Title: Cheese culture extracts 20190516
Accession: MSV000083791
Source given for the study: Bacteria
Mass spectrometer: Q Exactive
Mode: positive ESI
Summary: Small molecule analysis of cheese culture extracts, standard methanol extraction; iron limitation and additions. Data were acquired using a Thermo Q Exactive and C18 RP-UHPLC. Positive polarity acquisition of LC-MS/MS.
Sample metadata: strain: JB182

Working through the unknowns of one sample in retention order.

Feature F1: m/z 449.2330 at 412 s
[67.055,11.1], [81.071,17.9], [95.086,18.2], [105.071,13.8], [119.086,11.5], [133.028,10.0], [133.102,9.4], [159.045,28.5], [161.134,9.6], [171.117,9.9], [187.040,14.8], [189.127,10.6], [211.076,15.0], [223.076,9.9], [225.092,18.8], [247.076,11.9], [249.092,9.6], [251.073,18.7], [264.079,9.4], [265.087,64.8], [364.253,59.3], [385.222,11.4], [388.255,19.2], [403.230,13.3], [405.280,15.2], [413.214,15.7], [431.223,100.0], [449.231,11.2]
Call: Ion formula probably C28H33O5+. Confidence 0.87.
Peak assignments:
  67.055: C5H7+
  81.071: C6H9+
  95.086: C7H11+
  105.071: C8H9+
  119.086: C9H11+
  133.028: C8H5O2+
  133.102: C10H13+
  159.045: C10H7O2+
  161.134: C12H17+
  171.117: C13H15+
  187.040: C11H7O3+
  189.127: C13H17O+
  211.076: C14H11O2+
  223.076: C15H11O2+
  225.092: C15H13O2+
  247.076: C17H11O2+
  249.092: C17H13O2+
  265.087: C17H13O3+
  431.223: C28H31O4+
  449.231: precursor

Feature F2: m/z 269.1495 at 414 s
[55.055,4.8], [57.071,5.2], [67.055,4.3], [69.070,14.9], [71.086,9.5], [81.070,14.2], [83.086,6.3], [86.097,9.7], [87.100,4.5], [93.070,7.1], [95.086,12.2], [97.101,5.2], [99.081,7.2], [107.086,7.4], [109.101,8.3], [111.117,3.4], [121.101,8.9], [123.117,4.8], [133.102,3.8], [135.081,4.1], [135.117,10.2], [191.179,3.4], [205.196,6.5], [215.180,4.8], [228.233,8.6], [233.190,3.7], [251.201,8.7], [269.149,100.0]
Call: By mass alone: 135.117 C10H15+, 135.081 C9H11O+, 133.102 C10H13+, 123.117 C9H15+, 121.101 C9H13+, 111.117 C8H15+, 109.101 C8H13+, 107.086 C8H11+, 99.081 C6H11O+, 97.101 C7H13+, 95.086 C7H11+, 93.070 C7H9+, 86.097 C5H12N+, 83.086 C6H11+, 81.070 C6H9+, 71.086 C5H11+, 69.070 C5H9+, 67.055 C5H7+, 55.055 C4H7+. Possible markers: 86.097 (leucine or isoleucine immonium). Ranked ion formulas (unconfirmed): C13H21N2O4+ (77% of fragment height).

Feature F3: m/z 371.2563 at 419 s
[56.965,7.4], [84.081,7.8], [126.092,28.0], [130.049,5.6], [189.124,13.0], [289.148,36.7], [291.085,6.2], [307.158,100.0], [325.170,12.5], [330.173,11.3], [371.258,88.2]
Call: The ion is C22H36NaO3+. Another ion of the same compound would help confirm this. Some main peaks are unassigned, so the spectrum may be mixed.

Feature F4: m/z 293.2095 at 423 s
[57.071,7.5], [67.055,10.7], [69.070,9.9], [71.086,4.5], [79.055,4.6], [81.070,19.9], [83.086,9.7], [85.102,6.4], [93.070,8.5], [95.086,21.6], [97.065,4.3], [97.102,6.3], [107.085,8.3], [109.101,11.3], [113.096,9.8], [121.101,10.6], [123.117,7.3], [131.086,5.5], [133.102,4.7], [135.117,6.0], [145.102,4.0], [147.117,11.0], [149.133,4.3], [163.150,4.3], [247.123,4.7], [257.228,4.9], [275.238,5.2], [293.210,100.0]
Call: By mass alone: 147.117 C11H15+, 123.117 C9H15+, 121.101 C9H13+, 113.096 C7H13O+, 109.101 C8H13+, 107.085 C8H11+, 97.102 C7H13+, 97.065 C6H9O+, 95.086 C7H11+, 93.070 C7H9+, 85.102 C6H13+, 83.086 C6H11+, 81.070 C6H9+, 79.055 C6H7+, 71.086 C5H11+, 69.070 C5H9+, 67.055 C5H7+. Ranked ion formulas (unconfirmed): C16H30NaO3+ (84% of fragment height).

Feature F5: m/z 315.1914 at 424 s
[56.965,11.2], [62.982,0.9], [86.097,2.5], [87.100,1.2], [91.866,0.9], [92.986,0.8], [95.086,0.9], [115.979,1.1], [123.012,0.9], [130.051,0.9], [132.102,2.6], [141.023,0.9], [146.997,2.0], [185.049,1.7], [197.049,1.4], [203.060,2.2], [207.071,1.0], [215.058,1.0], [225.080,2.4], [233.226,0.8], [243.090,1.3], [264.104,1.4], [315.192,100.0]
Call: By mass alone: 132.102 C6H14NO2+, 95.086 C7H11+, 86.097 C5H12N+. Possible markers: 86.097 (leucine or isoleucine immonium).

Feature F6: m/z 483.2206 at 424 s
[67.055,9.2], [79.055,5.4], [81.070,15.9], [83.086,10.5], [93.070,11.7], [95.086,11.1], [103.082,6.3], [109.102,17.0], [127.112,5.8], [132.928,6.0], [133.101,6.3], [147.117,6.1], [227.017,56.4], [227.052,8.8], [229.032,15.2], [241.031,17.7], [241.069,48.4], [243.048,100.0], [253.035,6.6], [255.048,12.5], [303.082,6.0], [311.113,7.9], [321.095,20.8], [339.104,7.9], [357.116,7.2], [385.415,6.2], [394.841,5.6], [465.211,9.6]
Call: By mass alone: 147.117 C11H15+, 133.101 C10H13+, 127.112 C8H15O+, 109.102 C8H13+, 95.086 C7H11+, 93.070 C7H9+, 83.086 C6H11+, 81.070 C6H9+, 79.055 C6H7+, 67.055 C5H7+. Ranked ion formulas (unconfirmed): C22H36NaO10+ (85% of fragment height).

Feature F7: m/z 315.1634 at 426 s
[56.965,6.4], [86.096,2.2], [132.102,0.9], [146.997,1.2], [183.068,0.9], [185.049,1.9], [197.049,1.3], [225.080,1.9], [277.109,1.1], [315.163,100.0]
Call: By mass alone: 132.102 C6H14NO2+, 86.096 C5H12N+. Possible markers: 86.096 (leucine or isoleucine immonium).

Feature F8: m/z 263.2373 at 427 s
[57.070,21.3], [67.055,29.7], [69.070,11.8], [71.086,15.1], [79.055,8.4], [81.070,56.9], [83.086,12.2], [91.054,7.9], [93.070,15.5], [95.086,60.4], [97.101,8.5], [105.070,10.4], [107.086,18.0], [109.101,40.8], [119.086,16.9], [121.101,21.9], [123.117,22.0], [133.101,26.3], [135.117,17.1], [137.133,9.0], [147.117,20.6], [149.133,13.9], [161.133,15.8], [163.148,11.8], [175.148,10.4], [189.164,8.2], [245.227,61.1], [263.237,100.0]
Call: The ion is C18H31O+. Class: Fatty Acyls. Confidence 1.00.
Peak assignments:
  57.070: C4H9+
  67.055: C5H7+
  69.070: C5H9+
  71.086: C5H11+
  79.055: C6H7+
  81.070: C6H9+
  83.086: C6H11+
  91.054: C7H7+
  93.070: C7H9+
  95.086: C7H11+
  97.101: C7H13+
  105.070: C8H9+
  107.086: C8H11+
  109.101: C8H13+
  119.086: C9H11+
  121.101: C9H13+
  123.117: C9H15+
  133.101: C10H13+
  135.117: C10H15+
  137.133: C10H17+
  147.117: C11H15+
  149.133: C11H17+
  161.133: C12H17+
  163.148: C12H19+
  175.148: C13H19+
  189.164: C14H21+
  245.227: C18H29+
  263.237: precursor

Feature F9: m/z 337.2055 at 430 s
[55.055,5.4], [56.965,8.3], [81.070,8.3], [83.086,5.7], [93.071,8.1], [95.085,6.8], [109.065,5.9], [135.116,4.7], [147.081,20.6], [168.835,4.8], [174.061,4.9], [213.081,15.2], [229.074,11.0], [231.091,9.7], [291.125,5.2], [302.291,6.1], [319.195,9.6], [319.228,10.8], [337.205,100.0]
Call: Mass differences fit H2O to 319.195. By mass alone: 109.065 C7H9O+, 95.085 C7H11+, 93.071 C7H9+, 83.086 C6H11+, 81.070 C6H9+.

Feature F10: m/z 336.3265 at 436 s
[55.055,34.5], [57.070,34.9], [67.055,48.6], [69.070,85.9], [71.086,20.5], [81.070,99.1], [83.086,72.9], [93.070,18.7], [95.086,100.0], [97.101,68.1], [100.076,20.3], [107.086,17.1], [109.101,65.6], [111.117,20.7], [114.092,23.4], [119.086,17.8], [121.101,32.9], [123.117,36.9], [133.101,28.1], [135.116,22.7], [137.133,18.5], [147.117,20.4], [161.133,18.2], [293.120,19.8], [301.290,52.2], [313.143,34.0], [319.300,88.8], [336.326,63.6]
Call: A weak lead: FA 22:2 amide, C22H41NO, [M+H]+. Confidence 0.91.
Peak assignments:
  55.055: C4H7+
  57.070: C4H9+
  67.055: C5H7+
  69.070: C5H9+
  71.086: C5H11+
  81.070: C6H9+
  83.086: C6H11+
  93.070: C7H9+
  95.086: C7H11+
  97.101: C7H13+
  100.076: C5H10NO+
  107.086: C8H11+
  109.101: C8H13+
  111.117: C8H15+
  114.092: C6H12NO+
  119.086: C9H11+
  121.101: C9H13+
  123.117: C9H15+
  133.101: C10H13+
  135.116: C10H15+
  137.133: C10H17+
  147.117: C11H15+
  161.133: C12H17+
  301.290: C22H37+
  319.300: C22H39O+
  336.326: precursor

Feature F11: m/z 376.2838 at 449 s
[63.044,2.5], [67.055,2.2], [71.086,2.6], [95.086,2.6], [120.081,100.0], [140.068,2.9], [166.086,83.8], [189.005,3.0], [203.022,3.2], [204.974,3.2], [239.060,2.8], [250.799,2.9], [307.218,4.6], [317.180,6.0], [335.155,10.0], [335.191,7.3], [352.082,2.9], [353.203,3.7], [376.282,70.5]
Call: By mass alone: 120.081 C8H10N+. Possible markers: 120.081 (phenylalanine immonium). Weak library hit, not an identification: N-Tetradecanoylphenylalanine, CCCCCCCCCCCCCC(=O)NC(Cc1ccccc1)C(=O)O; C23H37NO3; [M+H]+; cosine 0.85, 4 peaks.

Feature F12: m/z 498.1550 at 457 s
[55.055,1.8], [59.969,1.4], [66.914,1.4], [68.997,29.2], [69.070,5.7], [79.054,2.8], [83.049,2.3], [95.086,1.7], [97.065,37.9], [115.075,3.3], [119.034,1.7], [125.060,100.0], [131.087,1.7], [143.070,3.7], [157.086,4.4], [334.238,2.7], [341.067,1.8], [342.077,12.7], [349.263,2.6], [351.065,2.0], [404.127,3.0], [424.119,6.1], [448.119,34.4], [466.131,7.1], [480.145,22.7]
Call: Ion formula probably C29H24NO7+. Confidence 0.70.
Peak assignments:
  68.997: C3HO2+
  69.070: C5H9+
  97.065: C6H9O+
  125.060: C7H9O2+
  157.086: C8H13O3+
  342.077: C21H12NO4+
  424.119: C26H18NO5+
  448.119: C28H18NO5+
  466.131: C28H20NO6+
  480.145: C29H22NO6+

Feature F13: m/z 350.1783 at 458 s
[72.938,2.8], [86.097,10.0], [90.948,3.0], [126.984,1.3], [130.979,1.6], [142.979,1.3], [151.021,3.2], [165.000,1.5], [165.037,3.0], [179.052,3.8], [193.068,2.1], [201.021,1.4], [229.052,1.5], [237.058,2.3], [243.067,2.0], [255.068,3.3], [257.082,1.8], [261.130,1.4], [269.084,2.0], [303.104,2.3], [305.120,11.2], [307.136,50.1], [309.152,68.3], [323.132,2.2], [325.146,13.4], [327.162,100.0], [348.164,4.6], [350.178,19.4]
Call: Mass differences fit C2H7N to 305.120. By mass alone: 86.097 C5H12N+.

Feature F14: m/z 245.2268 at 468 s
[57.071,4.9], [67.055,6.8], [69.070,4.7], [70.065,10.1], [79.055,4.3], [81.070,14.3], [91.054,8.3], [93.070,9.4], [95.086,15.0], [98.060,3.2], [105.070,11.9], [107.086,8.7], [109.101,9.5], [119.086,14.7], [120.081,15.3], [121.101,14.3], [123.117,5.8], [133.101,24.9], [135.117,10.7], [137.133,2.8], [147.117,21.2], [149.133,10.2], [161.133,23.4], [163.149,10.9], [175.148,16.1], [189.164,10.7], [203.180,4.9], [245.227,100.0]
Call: Mass differences fit C3H6 to 203.180, C4H8 to 189.164. By mass alone: 163.149 C12H19+, 161.133 C12H17+, 149.133 C11H17+, 147.117 C11H15+, 137.133 C10H17+, 135.117 C10H15+, 133.101 C10H13+, 123.117 C9H15+, 121.101 C9H13+, 119.086 C9H11+, 109.101 C8H13+, 107.086 C8H11+, 105.070 C8H9+, 95.086 C7H11+, 93.070 C7H9+, 91.054 C7H7+, 81.070 C6H9+, 79.055 C6H7+, 69.070 C5H9+, 67.055 C5H7+. Possible markers: 91.054 (benzyl or tropylium).

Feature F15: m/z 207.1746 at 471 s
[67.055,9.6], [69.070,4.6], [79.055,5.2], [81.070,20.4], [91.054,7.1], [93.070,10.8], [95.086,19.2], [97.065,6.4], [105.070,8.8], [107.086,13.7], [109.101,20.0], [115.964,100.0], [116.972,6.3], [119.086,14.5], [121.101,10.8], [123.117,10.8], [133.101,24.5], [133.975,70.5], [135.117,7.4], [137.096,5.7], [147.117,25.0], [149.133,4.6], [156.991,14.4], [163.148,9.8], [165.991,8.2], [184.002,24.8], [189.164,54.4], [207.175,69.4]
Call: Likely formula C14H22O ([M+H]+, ion C14H23O+). Confidence 0.88.
Peak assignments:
  67.055: C5H7+
  69.070: C5H9+
  79.055: C6H7+
  81.070: C6H9+
  91.054: C7H7+
  93.070: C7H9+
  95.086: C7H11+
  97.065: C6H9O+
  105.070: C8H9+
  107.086: C8H11+
  109.101: C8H13+
  119.086: C9H11+
  121.101: C9H13+
  123.117: C9H15+
  133.101: C10H13+
  135.117: C10H15+
  137.096: C9H13O+
  147.117: C11H15+
  149.133: C11H17+
  163.148: C12H19+
  189.164: C14H21+
  207.175: precursor

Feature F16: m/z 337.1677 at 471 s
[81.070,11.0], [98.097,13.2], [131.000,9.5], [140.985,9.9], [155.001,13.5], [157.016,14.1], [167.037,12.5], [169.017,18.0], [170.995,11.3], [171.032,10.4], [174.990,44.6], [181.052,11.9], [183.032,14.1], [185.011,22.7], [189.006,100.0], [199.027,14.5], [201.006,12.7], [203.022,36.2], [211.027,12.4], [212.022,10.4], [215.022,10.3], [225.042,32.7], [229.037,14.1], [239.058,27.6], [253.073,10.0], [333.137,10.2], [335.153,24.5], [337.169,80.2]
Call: Reads as metal adduct ion. Confidence 0.88.

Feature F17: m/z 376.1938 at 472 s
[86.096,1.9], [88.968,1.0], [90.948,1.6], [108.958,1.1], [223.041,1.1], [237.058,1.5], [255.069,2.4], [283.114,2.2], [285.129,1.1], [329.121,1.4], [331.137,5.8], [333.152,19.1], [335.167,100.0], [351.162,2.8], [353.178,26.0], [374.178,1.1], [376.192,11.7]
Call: Ranked ion formulas (unconfirmed): C21H30NO3S+ (53% of fragment height).

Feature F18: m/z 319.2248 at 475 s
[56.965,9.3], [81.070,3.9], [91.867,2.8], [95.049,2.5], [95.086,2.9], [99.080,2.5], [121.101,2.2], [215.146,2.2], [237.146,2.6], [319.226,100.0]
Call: The ion is C18H32NaO3+. Another ion of the same compound would help confirm this. Confidence 0.93.
Peak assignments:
  81.070: C6H9+
  95.049: C6H7O+
  95.086: C7H11+
  99.080: C6H11O+
  121.101: C9H13+
  237.146: C12H22NaO3+
  319.226: precursor

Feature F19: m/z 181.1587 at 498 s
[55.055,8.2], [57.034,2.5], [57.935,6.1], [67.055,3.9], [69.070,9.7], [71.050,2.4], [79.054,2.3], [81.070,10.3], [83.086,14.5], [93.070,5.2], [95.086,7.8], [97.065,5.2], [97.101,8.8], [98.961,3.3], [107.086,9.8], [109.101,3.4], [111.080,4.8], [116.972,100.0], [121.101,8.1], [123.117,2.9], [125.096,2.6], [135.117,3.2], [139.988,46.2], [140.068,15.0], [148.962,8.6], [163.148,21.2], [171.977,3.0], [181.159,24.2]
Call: The ion is C12H21O+. Some main peaks are unassigned, so the spectrum may be mixed.

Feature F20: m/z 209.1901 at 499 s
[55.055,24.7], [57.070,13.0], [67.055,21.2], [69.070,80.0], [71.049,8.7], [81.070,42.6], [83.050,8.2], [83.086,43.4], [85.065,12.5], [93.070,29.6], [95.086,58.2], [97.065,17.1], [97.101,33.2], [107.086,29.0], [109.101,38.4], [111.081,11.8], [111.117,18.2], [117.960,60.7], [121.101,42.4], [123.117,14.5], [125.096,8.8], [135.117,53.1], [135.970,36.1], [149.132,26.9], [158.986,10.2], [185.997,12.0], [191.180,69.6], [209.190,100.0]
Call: A weak lead: FA 14:1, C14H26O2, [M+H-H2O]+. Confidence 0.62.
Peak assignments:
  55.055: C4H7+
  57.070: C4H9+
  67.055: C5H7+
  69.070: C5H9+
  71.049: C4H7O+
  81.070: C6H9+
  83.050: C5H7O+
  83.086: C6H11+
  85.065: C5H9O+
  93.070: C7H9+
  95.086: C7H11+
  97.065: C6H9O+
  97.101: C7H13+
  107.086: C8H11+
  109.101: C8H13+
  111.081: C7H11O+
  111.117: C8H15+
  121.101: C9H13+
  123.117: C9H15+
  125.096: C8H13O+
  135.117: C10H15+
  149.132: C11H17+
  191.180: C14H23+
  209.190: precursor

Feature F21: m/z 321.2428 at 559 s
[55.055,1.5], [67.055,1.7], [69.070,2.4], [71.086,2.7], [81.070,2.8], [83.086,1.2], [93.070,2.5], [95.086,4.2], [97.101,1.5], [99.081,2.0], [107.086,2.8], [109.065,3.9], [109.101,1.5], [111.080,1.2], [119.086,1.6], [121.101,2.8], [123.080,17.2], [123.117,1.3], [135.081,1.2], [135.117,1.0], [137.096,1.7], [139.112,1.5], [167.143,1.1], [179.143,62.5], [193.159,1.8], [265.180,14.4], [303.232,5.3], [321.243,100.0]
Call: A weak lead: FA 20:4;O, C20H32O3, [M+H]+. Confidence 0.53.
Peak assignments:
  71.086: C5H11+
  81.070: C6H9+
  95.086: C7H11+
  107.086: C8H11+
  109.065: C7H9O+
  121.101: C9H13+
  123.080: C8H11O+
  179.143: C12H19O+
  265.180: C16H25O3+
  303.232: C20H31O2+
  321.243: precursor
